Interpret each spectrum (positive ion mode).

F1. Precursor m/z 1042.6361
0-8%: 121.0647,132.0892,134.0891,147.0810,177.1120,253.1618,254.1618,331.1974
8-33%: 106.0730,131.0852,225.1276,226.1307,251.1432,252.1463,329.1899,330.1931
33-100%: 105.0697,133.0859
Fragments with one fitting formula: 133.0859 C6H13O3+, 131.0852 C10H11+, 105.0697 C8H9+. Commonly read as 133.0859 (polyethylene glycol unit), though other structures fit. RT = 994 s

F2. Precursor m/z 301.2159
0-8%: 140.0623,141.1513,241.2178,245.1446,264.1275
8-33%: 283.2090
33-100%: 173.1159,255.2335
Tentative composition C20H29O2+. This scan alone may not settle the call. Some main peaks are unassigned, so the spectrum may be mixed. RT = 999 s

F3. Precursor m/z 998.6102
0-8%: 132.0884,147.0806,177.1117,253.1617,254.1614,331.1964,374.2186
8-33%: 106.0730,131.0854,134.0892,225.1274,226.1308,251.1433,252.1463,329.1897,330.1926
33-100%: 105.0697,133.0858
Fragments with one fitting formula: 133.0858 C6H13O3+, 131.0854 C10H11+, 105.0697 C8H9+. Commonly read as 133.0858 (polyethylene glycol unit), though other structures fit. RT = 1004 s

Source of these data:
Source: Homo sapiens
MS platform: LTQ Orbitrap Velos
Sample metadata: method: lipidomics LC-MS/MS, positive mode, HSS T3, LTQ Orbitrap Velos; treatment: mock infection (no virus); time: 48 h; material: primary lung fibroblasts
Study: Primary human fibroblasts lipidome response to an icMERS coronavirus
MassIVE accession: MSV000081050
